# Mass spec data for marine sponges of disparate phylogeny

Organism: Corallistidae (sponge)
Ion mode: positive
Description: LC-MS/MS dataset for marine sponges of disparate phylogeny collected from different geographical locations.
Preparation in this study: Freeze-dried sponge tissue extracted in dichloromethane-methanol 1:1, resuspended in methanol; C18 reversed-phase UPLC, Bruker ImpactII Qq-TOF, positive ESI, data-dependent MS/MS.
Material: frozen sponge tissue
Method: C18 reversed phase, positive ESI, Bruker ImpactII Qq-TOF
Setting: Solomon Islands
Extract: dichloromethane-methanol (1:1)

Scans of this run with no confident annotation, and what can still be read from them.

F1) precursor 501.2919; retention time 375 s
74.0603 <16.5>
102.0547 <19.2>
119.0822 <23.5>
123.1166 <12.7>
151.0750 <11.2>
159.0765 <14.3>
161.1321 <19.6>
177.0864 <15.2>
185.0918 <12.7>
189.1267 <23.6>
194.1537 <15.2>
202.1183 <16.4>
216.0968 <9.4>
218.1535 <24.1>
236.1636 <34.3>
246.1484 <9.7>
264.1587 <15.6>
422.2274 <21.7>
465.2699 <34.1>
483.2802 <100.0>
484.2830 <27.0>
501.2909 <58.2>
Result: Ranked ion formulas (unconfirmed): C23H41N4O8+ 0.32; C28H41N2O6+ 0.14. Losses from the precursor: H2O to 483.2802, 2 H2O to 465.2699. Fragments with one fitting formula: 161.1321 C12H17+, 123.1166 C9H15+, 102.0547 C4H8NO2+, 74.0603 C3H8NO+.

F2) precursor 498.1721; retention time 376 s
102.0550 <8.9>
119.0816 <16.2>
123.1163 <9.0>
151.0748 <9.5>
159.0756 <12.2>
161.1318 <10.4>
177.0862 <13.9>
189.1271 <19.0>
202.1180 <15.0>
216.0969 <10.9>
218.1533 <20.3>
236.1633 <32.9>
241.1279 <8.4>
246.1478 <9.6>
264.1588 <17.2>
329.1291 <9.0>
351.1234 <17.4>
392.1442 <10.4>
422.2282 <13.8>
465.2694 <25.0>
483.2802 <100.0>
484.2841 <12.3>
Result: Fragments with one fitting formula: 161.1318 C12H17+, 123.1163 C9H15+, 102.0550 C4H8NO2+.

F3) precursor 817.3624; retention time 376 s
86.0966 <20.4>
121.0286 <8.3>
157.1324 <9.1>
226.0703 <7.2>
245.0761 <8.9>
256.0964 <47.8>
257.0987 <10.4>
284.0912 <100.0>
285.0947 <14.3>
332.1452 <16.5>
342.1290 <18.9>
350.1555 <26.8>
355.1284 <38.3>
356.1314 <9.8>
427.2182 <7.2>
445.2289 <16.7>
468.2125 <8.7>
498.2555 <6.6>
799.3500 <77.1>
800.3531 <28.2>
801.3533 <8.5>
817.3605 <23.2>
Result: Losses from the precursor: H2O to 799.3500. Fragments with one fitting formula: 86.0966 C5H12N+. Possible markers: 86.0966 (leucine or isoleucine immonium).

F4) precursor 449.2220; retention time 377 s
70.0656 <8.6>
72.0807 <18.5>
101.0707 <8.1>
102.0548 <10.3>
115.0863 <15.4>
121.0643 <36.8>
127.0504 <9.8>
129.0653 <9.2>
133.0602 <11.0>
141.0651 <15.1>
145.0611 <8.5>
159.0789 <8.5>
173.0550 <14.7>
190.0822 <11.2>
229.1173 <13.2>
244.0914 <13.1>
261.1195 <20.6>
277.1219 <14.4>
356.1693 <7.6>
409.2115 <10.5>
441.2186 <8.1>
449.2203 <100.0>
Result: Fragments with one fitting formula: 115.0863 C5H11N2O+, 102.0548 C4H8NO2+, 101.0707 C4H9N2O+, 72.0807 C4H10N+, 70.0656 C4H8N+. Possible markers: 70.0656 (proline immonium).

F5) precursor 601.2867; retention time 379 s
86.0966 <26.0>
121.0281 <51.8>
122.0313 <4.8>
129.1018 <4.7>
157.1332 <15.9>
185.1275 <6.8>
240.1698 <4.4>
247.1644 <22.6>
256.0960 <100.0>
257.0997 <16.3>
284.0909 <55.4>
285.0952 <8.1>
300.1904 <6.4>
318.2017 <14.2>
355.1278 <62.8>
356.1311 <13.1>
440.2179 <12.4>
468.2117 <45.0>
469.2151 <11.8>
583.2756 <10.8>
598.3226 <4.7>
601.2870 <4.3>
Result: Ranked ion formulas (unconfirmed): C30H41N4O9+ 0.12. Losses from the precursor: H2O to 583.2756. Fragments with one fitting formula: 86.0966 C5H12N+. Possible markers: 86.0966 (leucine or isoleucine immonium).

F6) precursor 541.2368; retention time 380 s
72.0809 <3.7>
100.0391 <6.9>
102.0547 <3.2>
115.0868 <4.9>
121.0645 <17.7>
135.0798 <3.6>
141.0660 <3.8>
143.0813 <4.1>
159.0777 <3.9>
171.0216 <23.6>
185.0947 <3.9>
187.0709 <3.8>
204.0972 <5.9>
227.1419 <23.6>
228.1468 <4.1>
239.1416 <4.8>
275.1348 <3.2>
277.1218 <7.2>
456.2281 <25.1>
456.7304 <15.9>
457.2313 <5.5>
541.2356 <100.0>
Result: Fragments with one fitting formula: 115.0868 C5H11N2O+, 102.0547 C4H8NO2+, 100.0391 C4H6NO2+, 72.0809 C4H10N+.

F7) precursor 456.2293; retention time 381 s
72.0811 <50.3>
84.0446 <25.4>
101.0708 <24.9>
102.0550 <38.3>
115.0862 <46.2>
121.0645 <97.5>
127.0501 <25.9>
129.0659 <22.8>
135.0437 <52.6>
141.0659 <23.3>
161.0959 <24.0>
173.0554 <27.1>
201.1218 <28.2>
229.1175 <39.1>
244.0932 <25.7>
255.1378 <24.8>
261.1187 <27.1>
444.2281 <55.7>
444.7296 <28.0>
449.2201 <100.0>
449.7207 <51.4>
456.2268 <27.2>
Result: Fragments with one fitting formula: 115.0862 C5H11N2O+, 102.0550 C4H8NO2+, 101.0708 C4H9N2O+, 84.0446 C4H6NO+, 72.0811 C4H10N+. Possible markers: 84.0446 (glutamate or glutamine fragment).

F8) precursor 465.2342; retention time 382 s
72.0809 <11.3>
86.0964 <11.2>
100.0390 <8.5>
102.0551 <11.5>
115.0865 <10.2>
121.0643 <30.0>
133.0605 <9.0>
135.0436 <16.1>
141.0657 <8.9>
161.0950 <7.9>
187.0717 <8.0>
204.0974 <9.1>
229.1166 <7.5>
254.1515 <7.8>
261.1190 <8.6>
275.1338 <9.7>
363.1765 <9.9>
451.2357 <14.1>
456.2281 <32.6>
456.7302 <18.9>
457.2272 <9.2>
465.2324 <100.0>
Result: Fragments with one fitting formula: 115.0865 C5H11N2O+, 102.0551 C4H8NO2+, 100.0390 C4H6NO2+, 86.0964 C5H12N+, 72.0809 C4H10N+. Possible markers: 86.0964 (leucine or isoleucine immonium).

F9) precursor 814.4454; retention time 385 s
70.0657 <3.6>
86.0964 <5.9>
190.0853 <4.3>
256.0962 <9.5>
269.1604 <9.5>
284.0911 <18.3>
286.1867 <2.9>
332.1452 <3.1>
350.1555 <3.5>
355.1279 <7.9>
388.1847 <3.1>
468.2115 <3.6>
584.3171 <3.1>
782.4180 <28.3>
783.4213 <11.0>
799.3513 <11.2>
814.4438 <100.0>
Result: Losses from the precursor: CH4O to 782.4180. Fragments with one fitting formula: 86.0964 C5H12N+, 70.0657 C4H8N+. Possible markers: 86.0964 (leucine or isoleucine immonium).

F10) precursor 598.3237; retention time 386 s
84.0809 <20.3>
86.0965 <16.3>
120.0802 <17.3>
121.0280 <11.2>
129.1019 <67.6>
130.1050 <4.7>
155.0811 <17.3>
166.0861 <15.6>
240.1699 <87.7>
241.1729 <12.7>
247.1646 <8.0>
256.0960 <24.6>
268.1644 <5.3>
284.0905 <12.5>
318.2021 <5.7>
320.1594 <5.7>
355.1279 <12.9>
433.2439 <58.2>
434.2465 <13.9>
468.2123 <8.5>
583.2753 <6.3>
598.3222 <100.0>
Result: Fragments with one fitting formula: 120.0802 C8H10N+, 86.0965 C5H12N+, 84.0809 C5H10N+. Possible markers: 120.0802 (phenylalanine immonium), 86.0965 (leucine or isoleucine immonium), 84.0809 (lysine or pipecolate immonium).

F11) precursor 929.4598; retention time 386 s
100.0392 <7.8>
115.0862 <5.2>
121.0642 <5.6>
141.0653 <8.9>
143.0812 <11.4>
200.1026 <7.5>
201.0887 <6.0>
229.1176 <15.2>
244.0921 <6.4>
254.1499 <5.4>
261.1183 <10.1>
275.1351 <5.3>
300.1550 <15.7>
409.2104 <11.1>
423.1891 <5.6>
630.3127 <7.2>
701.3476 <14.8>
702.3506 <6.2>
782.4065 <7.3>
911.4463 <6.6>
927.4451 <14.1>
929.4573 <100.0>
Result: Losses from the precursor: H2O to 911.4463. Fragments with one fitting formula: 115.0862 C5H11N2O+, 100.0392 C4H6NO2+.

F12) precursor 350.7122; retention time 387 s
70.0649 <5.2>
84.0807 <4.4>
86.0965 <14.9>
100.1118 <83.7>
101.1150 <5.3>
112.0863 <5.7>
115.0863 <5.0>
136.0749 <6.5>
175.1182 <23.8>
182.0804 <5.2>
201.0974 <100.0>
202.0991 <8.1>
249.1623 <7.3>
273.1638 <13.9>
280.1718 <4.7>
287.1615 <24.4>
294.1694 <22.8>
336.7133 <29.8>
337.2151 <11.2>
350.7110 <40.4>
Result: Fragments with one fitting formula: 100.1118 C6H14N+, 86.0965 C5H12N+, 70.0649 C4H8N+.

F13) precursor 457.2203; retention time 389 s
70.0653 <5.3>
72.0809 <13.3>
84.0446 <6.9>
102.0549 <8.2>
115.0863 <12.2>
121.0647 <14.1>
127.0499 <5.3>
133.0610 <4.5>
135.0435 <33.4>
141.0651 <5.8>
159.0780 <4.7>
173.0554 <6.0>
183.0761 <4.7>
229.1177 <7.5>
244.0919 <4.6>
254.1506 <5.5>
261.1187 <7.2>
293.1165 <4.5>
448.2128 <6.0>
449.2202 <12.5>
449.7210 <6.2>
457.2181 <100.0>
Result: Fragments with one fitting formula: 115.0863 C5H11N2O+, 102.0549 C4H8NO2+, 84.0446 C4H6NO+, 72.0809 C4H10N+, 70.0653 C4H8N+. Possible markers: 84.0446 (glutamate or glutamine fragment), 70.0653 (proline immonium).

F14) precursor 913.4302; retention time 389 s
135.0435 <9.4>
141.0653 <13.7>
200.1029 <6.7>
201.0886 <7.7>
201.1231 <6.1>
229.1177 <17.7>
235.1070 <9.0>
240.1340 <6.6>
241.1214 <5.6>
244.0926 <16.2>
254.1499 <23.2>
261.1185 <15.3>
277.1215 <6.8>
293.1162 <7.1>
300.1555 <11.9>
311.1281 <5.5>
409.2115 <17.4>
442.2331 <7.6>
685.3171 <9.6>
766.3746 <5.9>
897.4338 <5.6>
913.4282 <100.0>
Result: Not annotated.

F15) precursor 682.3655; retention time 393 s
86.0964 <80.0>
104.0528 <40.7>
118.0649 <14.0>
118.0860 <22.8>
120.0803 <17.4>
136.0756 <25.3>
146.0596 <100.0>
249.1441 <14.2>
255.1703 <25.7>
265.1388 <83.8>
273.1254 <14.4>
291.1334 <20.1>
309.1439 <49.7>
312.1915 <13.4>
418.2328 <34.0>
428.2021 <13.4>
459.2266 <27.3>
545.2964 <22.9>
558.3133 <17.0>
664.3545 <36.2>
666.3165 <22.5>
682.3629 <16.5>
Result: Losses from the precursor: H2O to 664.3545. Fragments with one fitting formula: 120.0803 C8H10N+, 118.0860 C5H12NO2+, 118.0649 C8H8N+, 86.0964 C5H12N+. Possible markers: 120.0803 (phenylalanine immonium), 86.0964 (leucine or isoleucine immonium).

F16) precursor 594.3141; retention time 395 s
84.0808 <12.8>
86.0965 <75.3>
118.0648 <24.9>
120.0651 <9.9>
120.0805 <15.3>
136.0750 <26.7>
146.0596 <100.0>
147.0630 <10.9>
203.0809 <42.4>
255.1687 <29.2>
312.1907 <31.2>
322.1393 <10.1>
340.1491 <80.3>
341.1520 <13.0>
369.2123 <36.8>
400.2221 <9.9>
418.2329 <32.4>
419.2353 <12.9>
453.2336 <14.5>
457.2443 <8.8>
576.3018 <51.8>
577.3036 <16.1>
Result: Losses from the precursor: H2O to 576.3018. Fragments with one fitting formula: 120.0805 C8H10N+, 118.0648 C8H8N+, 86.0965 C5H12N+, 84.0808 C5H10N+. Possible markers: 120.0805 (phenylalanine immonium), 86.0965 (leucine or isoleucine immonium).

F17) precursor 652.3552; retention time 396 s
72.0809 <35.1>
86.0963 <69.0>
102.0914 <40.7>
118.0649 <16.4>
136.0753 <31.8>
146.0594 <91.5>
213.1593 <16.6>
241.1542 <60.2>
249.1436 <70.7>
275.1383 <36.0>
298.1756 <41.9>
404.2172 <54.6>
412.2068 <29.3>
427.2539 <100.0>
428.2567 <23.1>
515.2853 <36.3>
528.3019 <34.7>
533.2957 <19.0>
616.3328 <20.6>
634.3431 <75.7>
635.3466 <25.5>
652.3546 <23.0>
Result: Losses from the precursor: H2O to 634.3431, 2 H2O to 616.3328. Fragments with one fitting formula: 118.0649 C8H8N+, 86.0963 C5H12N+, 72.0809 C4H10N+. Possible markers: 86.0963 (leucine or isoleucine immonium).

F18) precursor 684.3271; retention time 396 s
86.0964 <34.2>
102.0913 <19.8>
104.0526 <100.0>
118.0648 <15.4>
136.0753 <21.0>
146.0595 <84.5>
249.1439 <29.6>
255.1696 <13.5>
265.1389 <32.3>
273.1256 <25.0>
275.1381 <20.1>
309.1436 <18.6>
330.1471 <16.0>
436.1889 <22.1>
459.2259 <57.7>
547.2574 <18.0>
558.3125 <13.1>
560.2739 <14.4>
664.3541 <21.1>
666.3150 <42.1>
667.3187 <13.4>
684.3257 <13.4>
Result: Losses from the precursor: H2O to 666.3150. Fragments with one fitting formula: 118.0648 C8H8N+, 86.0964 C5H12N+. Possible markers: 86.0964 (leucine or isoleucine immonium).

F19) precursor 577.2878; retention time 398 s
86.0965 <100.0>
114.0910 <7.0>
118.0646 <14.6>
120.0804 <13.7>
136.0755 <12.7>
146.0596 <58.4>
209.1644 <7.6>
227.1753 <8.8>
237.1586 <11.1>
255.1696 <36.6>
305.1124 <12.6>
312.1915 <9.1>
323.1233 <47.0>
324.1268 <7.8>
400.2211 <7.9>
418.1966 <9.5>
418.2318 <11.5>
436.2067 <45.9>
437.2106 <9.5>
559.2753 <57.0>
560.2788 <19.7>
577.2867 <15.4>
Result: Ranked ion formulas (unconfirmed): C28H41N4O9+ 0.13. Losses from the precursor: H2O to 559.2753. Fragments with one fitting formula: 120.0804 C8H10N+, 118.0646 C8H8N+, 86.0965 C5H12N+. Possible markers: 86.0965 (leucine or isoleucine immonium).

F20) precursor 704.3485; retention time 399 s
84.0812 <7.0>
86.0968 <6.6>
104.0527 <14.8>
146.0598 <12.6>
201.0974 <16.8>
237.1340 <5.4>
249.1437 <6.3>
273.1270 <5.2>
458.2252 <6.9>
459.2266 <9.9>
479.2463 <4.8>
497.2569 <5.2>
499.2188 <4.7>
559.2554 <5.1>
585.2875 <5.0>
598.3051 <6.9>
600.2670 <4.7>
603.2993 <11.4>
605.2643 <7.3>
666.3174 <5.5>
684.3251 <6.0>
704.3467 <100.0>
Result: Fragments with one fitting formula: 86.0968 C5H12N+, 84.0812 C5H10N+. Possible markers: 86.0968 (leucine or isoleucine immonium), 84.0812 (lysine or pipecolate immonium).

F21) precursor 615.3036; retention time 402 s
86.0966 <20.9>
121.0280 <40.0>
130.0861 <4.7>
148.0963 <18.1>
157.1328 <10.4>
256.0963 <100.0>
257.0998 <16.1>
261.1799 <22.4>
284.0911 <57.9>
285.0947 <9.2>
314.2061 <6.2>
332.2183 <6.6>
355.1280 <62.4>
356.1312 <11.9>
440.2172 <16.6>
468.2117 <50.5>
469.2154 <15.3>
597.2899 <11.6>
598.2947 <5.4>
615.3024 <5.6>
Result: Ranked ion formulas (unconfirmed): C36H43N2O7+ 0.09. Losses from the precursor: H2O to 597.2899. Fragments with one fitting formula: 86.0966 C5H12N+. Possible markers: 86.0966 (leucine or isoleucine immonium).

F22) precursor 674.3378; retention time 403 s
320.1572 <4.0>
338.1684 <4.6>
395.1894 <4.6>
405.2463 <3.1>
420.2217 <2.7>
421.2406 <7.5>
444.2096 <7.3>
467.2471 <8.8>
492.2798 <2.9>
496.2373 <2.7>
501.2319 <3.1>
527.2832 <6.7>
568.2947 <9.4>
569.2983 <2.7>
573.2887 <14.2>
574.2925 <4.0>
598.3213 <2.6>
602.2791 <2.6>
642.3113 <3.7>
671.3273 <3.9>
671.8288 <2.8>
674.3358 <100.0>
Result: Ranked ion formulas (unconfirmed): C39H48NO9+ 0.15. Losses from the precursor: CH4O to 642.3113.
